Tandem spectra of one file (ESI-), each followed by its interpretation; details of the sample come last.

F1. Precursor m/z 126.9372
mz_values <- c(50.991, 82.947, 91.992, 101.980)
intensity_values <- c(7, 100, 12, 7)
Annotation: Likely inorganic or metal-containing ion. (p = 0.65). It comes off at 22.6 min. CE 53.

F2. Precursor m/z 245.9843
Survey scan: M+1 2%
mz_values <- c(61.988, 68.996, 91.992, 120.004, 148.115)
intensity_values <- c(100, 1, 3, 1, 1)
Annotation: Ranked ion formulas (unconfirmed): C4H9NO7PS-, score 0.23. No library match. It comes off at 22.6 min. CE 53.

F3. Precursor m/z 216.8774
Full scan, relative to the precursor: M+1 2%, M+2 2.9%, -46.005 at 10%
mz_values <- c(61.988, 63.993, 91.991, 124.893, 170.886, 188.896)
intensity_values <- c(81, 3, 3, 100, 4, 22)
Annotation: Likely inorganic or metal-containing ion. (p = 0.80). It comes off at 22.6 min. CE 53.

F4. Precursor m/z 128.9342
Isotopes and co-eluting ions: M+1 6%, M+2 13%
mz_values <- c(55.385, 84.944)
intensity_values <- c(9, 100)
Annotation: Likely inorganic or metal-containing ion. This scan alone may not settle the call. (p = 0.78). It comes off at 22.6 min. CE 53.

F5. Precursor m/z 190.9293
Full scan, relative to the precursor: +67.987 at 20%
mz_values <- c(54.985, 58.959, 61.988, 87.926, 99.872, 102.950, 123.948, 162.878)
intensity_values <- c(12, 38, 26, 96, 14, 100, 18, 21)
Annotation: Likely inorganic or metal-containing ion. (p = 0.80). It comes off at 22.6 min. CE 53.

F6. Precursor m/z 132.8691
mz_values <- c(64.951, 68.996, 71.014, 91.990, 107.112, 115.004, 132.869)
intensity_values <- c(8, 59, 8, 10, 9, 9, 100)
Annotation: Formula: undetermined. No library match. It comes off at 22.6 min. CE 53.

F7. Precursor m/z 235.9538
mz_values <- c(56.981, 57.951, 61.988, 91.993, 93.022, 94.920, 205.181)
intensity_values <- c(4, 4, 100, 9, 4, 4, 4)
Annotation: Ranked ion formulas (unconfirmed): C5H3ClN3O4S-, score 0.21. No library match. It comes off at 22.7 min. CE 53.

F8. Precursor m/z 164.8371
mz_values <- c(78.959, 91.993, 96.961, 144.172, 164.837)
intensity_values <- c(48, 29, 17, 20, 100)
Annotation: Likely inorganic or metal-containing ion. This scan alone may not settle the call. (p = 0.78). It comes off at 22.7 min. CE 53.

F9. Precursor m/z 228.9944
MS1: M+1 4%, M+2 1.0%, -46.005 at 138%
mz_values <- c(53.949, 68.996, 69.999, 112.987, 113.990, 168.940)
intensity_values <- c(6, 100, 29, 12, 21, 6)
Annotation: Ion formula probably C4H3F6O4-. This scan alone may not settle the call. (p = 0.83). It comes off at 22.7 min. CE 53.
Assigned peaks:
  68.996: CF3-

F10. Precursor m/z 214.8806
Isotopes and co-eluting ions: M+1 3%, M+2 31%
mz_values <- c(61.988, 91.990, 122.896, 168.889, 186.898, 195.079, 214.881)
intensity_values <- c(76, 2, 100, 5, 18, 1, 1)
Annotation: Likely inorganic or metal-containing ion. (p = 0.80). It comes off at 22.8 min. CE 53.

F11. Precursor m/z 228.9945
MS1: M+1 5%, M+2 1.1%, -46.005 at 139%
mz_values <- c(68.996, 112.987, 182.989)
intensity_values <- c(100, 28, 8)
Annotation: Ion formula probably C4H3F6O4-. (p = 0.84). It comes off at 22.8 min. CE 53.
Assigned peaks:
  182.989: C3HF6O2- loss of CH2O2
  68.996: CF3-

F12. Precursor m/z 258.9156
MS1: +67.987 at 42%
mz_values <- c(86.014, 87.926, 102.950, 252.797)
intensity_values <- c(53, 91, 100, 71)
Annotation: Likely inorganic or metal-containing ion. (p = 0.65). It comes off at 22.9 min. CE 53.

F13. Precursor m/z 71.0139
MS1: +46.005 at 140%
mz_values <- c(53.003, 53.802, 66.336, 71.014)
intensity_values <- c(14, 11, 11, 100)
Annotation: Ion formula probably C3H3O2-. Possibly formed in the source. It comes off at 22.9 min. CE 53.

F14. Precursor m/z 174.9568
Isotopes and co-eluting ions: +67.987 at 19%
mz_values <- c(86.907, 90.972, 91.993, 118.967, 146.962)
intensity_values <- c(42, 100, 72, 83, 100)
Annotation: Likely inorganic or metal-containing ion. This scan alone may not settle the call. (p = 0.78). It comes off at 22.9 min. CE 53.

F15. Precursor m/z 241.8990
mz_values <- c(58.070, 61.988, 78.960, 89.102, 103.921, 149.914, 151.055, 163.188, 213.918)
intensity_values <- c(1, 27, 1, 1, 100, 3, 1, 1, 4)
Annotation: Likely inorganic or metal-containing ion. (p = 0.80). It comes off at 22.9 min. CE 53.

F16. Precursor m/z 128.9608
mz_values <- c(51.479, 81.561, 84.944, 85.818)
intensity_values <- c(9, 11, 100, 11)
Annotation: Likely inorganic or metal-containing ion. This scan alone may not settle the call. (p = 0.78) The spectrum may be mixed. It comes off at 23.0 min. CE 53.

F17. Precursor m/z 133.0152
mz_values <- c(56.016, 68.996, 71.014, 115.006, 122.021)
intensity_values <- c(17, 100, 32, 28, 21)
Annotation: Formula: undetermined. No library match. The spectrum may be mixed. It comes off at 23.0 min. CE 53.

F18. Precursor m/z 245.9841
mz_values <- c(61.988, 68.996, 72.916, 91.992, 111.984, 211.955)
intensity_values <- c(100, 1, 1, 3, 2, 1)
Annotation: Ranked ion formulas (unconfirmed): C4H9NO7PS-, score 0.70. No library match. It comes off at 23.0 min. CE 53.

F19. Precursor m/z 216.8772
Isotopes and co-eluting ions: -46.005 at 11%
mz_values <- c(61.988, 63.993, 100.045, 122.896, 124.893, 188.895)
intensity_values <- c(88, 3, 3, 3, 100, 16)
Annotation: Likely inorganic or metal-containing ion. (p = 0.80). It comes off at 23.0 min. CE 53.

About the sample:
Mass spectrometer: Thermo Q Exactive Orbitrap
Study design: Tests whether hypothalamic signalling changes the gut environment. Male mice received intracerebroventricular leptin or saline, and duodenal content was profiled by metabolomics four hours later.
Run type: pooled QC
Sample metadata: sample source: Quality Control; treatment group: Quality Control; material: Duodenum; chromatography: HILIC; Merck SeQuant ZIC-HILIC (150 x 2.1 mm, 5 µm)
Dataset: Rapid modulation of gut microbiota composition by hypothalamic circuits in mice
